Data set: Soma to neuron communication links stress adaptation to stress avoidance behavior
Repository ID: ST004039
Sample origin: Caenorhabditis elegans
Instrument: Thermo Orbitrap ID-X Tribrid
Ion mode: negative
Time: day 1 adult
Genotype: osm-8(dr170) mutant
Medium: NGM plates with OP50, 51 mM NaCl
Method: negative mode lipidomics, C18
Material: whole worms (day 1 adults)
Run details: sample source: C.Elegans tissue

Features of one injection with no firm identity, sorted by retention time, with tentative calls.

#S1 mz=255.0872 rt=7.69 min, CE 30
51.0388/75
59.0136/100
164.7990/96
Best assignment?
Best ion formula, uncertain: C12H15O6-. The spectrum may be mixed.

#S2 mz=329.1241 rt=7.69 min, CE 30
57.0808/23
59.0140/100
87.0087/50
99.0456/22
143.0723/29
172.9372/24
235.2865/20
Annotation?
Best ion formula, uncertain: C15H21O8-. A better scan would help confirm this. Estimated probability 0.84. The spectrum may be mixed.
Peaks: 143.0723 C7H11O3-; 99.0456 C5H7O2-; 87.0087 C3H3O3-; 59.0140 C2H3O2-

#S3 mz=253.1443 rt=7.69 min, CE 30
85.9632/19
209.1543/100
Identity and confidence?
Ion C14H21O4-, likely [M-H]- of C14H22O4; structure open. A better scan would help confirm this. Estimated probability 0.74. The spectrum may be mixed.
Structure candidates for C14H22O4 [M-H]-, most likely first: 0.23 C=C1C(=O)OC(CCCCCCCC)C1C(=O)O; 0.03 4-methyl-2-octyl-5-oxo-2H-furan-3-carboxylic acid, CCCCCCCCC1OC(=O)C(C)=C1C(=O)O; 0.74 not listed
Peaks: 209.1543 C13H21O2- loss of CO2

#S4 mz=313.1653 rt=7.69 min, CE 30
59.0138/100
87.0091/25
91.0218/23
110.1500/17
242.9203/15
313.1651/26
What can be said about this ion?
Best ion formula, uncertain: C16H25O6-. Estimated probability 0.87. The spectrum may be mixed.
Peaks: 313.1651 C16H25O6- precursor; 87.0091 C3H3O3-; 59.0138 C2H3O2-

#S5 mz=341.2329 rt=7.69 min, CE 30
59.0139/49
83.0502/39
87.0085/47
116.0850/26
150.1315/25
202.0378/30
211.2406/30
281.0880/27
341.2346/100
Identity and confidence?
Best ion formula, uncertain: C19H33O5-. Estimated probability 0.65. The spectrum may be mixed.
Peaks: 341.2346 C19H33O5- precursor; 87.0085 C3H3O3-; 83.0502 C5H7O-; 59.0139 C2H3O2-

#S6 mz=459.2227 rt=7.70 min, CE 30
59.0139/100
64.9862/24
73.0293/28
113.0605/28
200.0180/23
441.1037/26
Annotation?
The ion is C22H35O10-. A better scan would help confirm this. Estimated probability 0.91. The spectrum may be mixed.
Peaks: 113.0605 C6H9O2-; 73.0293 C3H5O2-; 59.0139 C2H3O2-

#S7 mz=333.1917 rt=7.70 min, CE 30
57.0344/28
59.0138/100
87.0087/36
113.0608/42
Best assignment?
Best ion formula, uncertain: C16H29O7-. A better scan would help confirm this. Estimated probability 0.81. The spectrum may be mixed.
Peaks: 113.0608 C6H9O2-; 87.0087 C3H3O3-; 59.0138 C2H3O2-; 57.0344 C3H5O-

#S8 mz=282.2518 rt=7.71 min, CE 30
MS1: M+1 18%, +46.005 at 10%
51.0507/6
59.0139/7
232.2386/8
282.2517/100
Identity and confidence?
Best ion formula, uncertain: C18H33O2-. What was isolated is the M+1 isotope of that ion.

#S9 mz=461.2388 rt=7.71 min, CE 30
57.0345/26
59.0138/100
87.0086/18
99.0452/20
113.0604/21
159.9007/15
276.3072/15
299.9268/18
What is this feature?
Best ion formula, uncertain: C22H37O10-. Estimated probability 0.71. The spectrum may be mixed.
Peaks: 113.0604 C6H9O2-; 99.0452 C5H7O2-; 87.0086 C3H3O3-; 59.0138 C2H3O2-; 57.0345 C3H5O-

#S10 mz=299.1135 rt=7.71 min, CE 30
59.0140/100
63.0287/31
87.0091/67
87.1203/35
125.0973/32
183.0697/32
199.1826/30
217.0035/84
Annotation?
Best ion formula, uncertain: C14H19O7-. A better scan would help confirm this. The spectrum may be mixed.

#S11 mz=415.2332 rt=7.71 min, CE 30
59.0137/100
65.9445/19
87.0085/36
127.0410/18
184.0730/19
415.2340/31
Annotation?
Ion C21H35O8-, likely [M+HCOO]- of C20H34O6; structure open. Estimated probability 0.71. The spectrum may be mixed.
Structure candidates for C20H34O6 [M+HCOO]-, most likely first: 0.28 Platenolide II, CCC1CC(C)C(O)C=CC=CCC(C)OC(=O)CC(O)C(OC)C1O; 0.72 not listed
Peaks: 415.2340 C21H35O8- precursor; 127.0410 C6H7O3-; 87.0085 C3H3O3-; 59.0137 C2H3O2-

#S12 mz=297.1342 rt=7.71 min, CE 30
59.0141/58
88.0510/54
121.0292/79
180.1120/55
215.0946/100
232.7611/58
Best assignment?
The ion is C15H21O6-. A better scan would help confirm this. The spectrum may be mixed.

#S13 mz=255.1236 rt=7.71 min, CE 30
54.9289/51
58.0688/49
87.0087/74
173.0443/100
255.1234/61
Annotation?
The ion is C13H19O5-. A better scan would help confirm this. The spectrum may be mixed.

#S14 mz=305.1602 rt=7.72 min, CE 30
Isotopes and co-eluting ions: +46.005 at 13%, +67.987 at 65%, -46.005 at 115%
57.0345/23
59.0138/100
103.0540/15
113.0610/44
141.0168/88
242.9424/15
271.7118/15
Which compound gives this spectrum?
Best ion formula, uncertain: C14H25O7-. A better scan would help confirm this. Estimated probability 0.84.
Peaks: 113.0610 C6H9O2-; 59.0138 C2H3O2-; 57.0345 C3H5O-

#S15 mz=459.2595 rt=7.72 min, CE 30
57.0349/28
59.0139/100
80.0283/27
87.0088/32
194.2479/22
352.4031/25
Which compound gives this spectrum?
Best ion formula, uncertain: C23H39O9-. A better scan would help confirm this. Estimated probability 0.80. The spectrum may be mixed.
Peaks: 87.0088 C3H3O3-; 59.0139 C2H3O2-; 57.0349 C3H5O-

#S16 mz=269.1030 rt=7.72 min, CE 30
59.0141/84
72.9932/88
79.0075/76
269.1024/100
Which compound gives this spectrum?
Best ion formula, uncertain: C13H17O6-. Estimated probability 0.54. The spectrum may be mixed.
Peaks: 269.1024 C13H17O6- precursor; 72.9932 C2HO3-; 59.0141 C2H3O2-

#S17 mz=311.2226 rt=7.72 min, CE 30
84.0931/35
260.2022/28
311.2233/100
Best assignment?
Best ion formula, uncertain: C18H31O4-. A better scan would help confirm this. The spectrum may be mixed.

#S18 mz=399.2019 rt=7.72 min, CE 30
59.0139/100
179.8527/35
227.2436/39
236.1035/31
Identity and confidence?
Best ion formula, uncertain: C20H31O8-. The spectrum may be mixed.

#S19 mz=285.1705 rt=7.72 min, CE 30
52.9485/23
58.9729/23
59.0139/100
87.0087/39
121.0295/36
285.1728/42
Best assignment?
Best ion formula, uncertain: C15H25O5-. Estimated probability 0.81. The spectrum may be mixed.
Peaks: 285.1728 C15H25O5- precursor; 121.0295 C7H5O2-; 87.0087 C3H3O3-; 59.0139 C2H3O2-
